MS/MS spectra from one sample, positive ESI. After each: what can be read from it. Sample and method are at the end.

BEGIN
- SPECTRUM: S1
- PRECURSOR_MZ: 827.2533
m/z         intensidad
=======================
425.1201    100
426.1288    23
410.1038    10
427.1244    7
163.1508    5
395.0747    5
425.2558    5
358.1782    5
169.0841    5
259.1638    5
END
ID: Tentative composition C42H44NaO16+. RT 307 s.

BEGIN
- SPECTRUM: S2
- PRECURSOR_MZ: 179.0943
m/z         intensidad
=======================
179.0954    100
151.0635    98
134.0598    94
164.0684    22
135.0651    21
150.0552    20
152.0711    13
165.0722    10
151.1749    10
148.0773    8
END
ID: Neutral losses: C2H4 to 151.0635. By mass alone: 152.0711 C8H10NO2+, 134.0598 C8H8NO+. RT 326 s.

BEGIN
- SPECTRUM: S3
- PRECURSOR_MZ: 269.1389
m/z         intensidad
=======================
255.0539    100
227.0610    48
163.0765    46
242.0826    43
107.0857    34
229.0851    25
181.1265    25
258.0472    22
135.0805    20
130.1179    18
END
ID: Neutral losses: C6H10O5 to 107.0857. Tentative composition C14H21O5+. The call may need more than this one scan. Much of the strong signal is not assigned to this ion. RT 367 s.

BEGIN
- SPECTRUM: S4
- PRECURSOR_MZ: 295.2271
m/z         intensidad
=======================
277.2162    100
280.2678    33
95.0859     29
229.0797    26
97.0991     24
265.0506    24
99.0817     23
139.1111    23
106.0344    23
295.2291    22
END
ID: Neutral losses: H2O to 277.2162. By mass alone: 95.0859 C7H11+. RT 369 s.

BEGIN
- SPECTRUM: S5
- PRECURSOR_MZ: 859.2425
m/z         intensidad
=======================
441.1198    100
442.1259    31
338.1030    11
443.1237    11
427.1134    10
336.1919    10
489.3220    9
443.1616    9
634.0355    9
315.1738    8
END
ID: Peaks explained: 443.1616 C29H24NaO3+, 441.1198 C23H21O9+. Tentative composition C42H44NaO18+. RT 377 s.

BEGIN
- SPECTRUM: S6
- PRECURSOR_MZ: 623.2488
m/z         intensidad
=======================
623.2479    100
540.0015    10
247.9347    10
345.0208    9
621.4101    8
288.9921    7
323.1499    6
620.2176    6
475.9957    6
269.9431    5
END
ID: Tentative composition C32H40NaO11+. A better scan would help confirm this. RT 385 s.

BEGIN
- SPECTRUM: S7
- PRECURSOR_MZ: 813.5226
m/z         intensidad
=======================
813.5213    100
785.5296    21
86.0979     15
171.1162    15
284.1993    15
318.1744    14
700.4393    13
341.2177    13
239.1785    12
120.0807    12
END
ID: By mass alone: 120.0807 C8H10N+. RT 420 s.

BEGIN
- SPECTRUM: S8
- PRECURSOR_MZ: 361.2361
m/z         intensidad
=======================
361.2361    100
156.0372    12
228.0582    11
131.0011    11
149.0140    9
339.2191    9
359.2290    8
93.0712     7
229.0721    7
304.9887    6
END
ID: Tentative composition C20H34NaO4+. A better scan would help confirm this. RT 426 s.

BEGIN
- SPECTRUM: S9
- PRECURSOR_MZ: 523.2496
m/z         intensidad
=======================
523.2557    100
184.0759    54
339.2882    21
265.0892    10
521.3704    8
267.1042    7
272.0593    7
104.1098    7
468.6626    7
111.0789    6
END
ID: Unknown. RT 441 s.

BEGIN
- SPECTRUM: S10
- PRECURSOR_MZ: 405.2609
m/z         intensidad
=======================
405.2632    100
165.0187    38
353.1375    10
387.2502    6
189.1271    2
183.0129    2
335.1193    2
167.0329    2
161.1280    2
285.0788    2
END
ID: Neutral losses: H2O to 387.2502. Tentative composition C22H38NaO5+. A better scan would help confirm this. RT 444 s.

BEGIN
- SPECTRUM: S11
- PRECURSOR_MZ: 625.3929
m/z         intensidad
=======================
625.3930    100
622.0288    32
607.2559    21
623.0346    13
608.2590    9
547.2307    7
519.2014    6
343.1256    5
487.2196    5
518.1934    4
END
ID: Tentative composition C34H57O10+. The call may need more than this one scan. RT 447 s.

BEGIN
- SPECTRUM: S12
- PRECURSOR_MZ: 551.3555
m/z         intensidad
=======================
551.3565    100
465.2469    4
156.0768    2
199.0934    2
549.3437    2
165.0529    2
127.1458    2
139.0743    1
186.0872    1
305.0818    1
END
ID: By mass alone: 156.0768 C6H10N3O2+. RT 479 s.

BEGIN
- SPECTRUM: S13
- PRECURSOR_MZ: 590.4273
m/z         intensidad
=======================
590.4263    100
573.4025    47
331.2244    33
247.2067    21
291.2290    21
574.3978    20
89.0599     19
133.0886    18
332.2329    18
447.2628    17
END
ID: Tentative composition C31H60NO9+. RT 485 s.

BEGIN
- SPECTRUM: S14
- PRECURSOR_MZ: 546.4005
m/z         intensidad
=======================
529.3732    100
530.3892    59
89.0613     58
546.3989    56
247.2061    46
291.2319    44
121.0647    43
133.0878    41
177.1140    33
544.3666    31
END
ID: Neutral losses: NH3 to 529.3732. Fragment formulas: 529.3732 C29H53O8+, 291.2319 C19H31O2+, 247.2061 C17H27O+, 121.0647 C8H9O+. Tentative composition C29H56NO8+. RT 486 s.

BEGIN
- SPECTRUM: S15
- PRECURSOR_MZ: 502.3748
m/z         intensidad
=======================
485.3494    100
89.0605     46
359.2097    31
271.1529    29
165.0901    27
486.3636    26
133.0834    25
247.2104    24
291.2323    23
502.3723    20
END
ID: Ion C27H52NO7+, likely [M+NH4]+ of C27H48O7; structure open. RT 486 s.

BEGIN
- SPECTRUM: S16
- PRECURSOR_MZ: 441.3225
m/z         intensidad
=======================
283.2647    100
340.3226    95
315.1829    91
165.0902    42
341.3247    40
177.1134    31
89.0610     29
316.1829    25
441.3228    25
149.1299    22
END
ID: Tentative composition C25H45O6+. A better scan would help confirm this. RT 486 s.

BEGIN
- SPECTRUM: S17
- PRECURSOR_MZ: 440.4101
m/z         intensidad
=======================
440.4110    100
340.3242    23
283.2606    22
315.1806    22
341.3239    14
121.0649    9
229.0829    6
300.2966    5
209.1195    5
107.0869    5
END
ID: Tentative composition C27H54NO3+. The call may need more than this one scan. RT 487 s.

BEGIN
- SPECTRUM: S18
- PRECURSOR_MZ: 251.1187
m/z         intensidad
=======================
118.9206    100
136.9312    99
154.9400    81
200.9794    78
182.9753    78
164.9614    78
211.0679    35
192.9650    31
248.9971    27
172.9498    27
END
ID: No confident match or formula. RT 492 s.

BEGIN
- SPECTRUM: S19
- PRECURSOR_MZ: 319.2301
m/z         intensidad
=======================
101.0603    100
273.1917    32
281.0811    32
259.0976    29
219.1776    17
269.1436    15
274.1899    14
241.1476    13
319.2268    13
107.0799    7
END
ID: By mass alone: 101.0603 C5H9O2+. RT 493 s.

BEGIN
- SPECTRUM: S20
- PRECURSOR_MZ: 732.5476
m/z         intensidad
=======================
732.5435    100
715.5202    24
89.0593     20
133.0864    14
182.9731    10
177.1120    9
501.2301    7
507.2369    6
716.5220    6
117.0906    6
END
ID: Neutral losses: NH3 to 715.5202. Fragments: 715.5202 C36H75O13+, 177.1120 C8H17O4+, 133.0864 C6H13O3+, 89.0593 C4H9O2+. Ion C36H78NO13+, likely [M+NH4]+ of C36H74O13; structure open. RT 497 s.

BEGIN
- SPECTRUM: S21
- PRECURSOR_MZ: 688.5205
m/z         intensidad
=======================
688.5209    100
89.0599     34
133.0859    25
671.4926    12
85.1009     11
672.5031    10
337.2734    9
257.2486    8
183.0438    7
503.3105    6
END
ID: Neutral losses: NH3 to 671.4926. Fragment formulas: 133.0859 C6H13O3+, 89.0599 C4H9O2+. Tentative composition C34H74NO12+. RT 497 s.
Ranked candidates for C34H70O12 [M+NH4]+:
CCCCCCCCCCCCOCCOCCOCCOCCOCCOCCOCCOCCOCCOCCOCCO: 14%
not listed: 86%

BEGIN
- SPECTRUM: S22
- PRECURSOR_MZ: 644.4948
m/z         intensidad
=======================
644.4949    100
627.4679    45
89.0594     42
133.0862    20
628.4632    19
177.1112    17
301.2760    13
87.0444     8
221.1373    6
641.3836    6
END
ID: Neutral losses: NH3 to 627.4679. Main product ions: 628.4632 C31H66NO11+, 627.4679 C32H67O11+, 133.0862 C6H13O3+, 89.0594 C4H9O2+, 87.0444 C4H7O2+. Tentative composition C32H70NO11+. RT 498 s.

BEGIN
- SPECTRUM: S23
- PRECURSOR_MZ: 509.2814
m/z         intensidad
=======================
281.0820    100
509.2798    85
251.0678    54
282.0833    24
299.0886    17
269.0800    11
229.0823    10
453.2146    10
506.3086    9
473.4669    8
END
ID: Tentative composition C29H43NaO4P+. This ion alone may not settle the call. RT 537 s.

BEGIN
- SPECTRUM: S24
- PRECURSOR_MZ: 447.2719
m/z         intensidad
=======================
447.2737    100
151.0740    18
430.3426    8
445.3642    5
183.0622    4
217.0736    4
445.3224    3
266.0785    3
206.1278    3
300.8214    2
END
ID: Tentative composition C24H40NaO6+. A better scan would help confirm this. RT 538 s.

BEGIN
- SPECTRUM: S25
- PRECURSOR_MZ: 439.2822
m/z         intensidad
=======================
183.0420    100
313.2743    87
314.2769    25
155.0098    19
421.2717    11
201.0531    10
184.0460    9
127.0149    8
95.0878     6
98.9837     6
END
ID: Neutral losses: H2O to 421.2717. Fragments: 421.2717 C21H42O6P+, 313.2743 C19H37O3+, 201.0531 C5H14O6P+, 183.0420 C5H12O5P+, 155.0098 C3H8O5P+, 127.0149 C2H8O4P+. [M+H]+ of C21H43O7P; a weak lead is CCCCCCCCCCCCCCCC(=O)OCC(O)COP(=O)(O)OCC or something close to it. Likely class: Glycerophospholipids. RT 542 s.
Ranked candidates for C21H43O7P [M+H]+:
CCCCCCCCCCCCCCCC(=O)OCC(O)COP(=O)(O)OCC: 66%
CCCCCCCCCCCCCCCC(=O)OCC(O)COP(=O)(OC)OC: 7%
not listed: 27%

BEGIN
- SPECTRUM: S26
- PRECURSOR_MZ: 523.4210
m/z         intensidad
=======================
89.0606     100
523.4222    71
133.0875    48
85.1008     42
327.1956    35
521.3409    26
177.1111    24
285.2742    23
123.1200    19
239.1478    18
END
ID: Ion C28H59O8+, likely [M+H]+ of C28H58O8; structure open. RT 566 s.

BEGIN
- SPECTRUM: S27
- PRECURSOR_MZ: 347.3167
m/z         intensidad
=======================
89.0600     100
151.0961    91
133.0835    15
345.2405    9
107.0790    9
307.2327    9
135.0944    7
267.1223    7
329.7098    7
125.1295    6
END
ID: Ion C20H43O4+, likely [M+H]+ of C20H42O4; structure open. RT 571 s.
Ranked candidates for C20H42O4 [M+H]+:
2-[2-(2-tetradecoxyethoxy)ethoxy]ethanol, CCCCCCCCCCCCCCOCCOCCOCCO: 37%
not listed: 63%

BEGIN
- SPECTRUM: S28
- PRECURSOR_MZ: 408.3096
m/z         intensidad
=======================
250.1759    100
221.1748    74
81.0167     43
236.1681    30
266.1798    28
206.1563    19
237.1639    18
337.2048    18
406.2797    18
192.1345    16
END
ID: Not annotated. RT 598 s.

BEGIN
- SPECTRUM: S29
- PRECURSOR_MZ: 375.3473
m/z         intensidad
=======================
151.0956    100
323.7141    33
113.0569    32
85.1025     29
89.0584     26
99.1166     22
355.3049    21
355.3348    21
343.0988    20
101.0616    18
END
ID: Tentative composition C22H47O4+. A better scan would help confirm this. Much of the strong signal is not assigned to this ion. RT 636 s.

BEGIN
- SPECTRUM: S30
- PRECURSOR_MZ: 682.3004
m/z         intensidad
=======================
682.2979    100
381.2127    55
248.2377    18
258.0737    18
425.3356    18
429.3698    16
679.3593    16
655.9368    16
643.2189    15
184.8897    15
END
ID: Tentative composition C40H44NO9+. A better scan would help confirm this. RT 640 s.

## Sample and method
Organism or sample type: Citrus sinensis
MS platform: maXis 4G
Preparation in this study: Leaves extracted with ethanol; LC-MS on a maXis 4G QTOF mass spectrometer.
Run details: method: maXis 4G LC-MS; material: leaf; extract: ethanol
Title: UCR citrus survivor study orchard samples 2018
